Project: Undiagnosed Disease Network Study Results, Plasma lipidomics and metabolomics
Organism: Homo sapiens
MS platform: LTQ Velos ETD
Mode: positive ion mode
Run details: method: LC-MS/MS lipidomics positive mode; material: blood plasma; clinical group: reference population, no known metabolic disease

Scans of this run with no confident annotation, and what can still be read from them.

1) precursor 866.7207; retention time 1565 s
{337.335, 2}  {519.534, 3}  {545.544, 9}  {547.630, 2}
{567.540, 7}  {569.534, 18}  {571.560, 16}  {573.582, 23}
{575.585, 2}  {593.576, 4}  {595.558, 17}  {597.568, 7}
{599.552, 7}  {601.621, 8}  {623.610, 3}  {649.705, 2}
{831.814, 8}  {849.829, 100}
Tentative composition C55H96NO6+. Much of the strong signal is not assigned to this ion.

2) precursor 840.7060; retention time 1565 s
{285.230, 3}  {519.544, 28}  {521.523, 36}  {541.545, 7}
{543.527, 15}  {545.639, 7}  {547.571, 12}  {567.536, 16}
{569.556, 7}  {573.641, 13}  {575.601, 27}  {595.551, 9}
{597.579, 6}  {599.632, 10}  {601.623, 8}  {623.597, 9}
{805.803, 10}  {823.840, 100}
Tentative composition C53H94NO6+. Much of the strong signal is not assigned to this ion.

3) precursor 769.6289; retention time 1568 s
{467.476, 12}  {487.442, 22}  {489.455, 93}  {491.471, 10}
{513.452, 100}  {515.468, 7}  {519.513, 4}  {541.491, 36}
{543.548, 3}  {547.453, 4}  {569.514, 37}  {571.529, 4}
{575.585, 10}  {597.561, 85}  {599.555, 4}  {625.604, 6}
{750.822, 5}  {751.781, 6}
Ion C47H86NaO6+, likely [M+Na]+ of C47H86O6; structure open. Class: Glycerolipids. This scan alone may not settle the call. (p = 0.87).
Assigned peaks: 513.452 C31H61O5+; 519.513 C35H67O2+; 569.514 C35H69O5+; 597.561 C41H73O2+
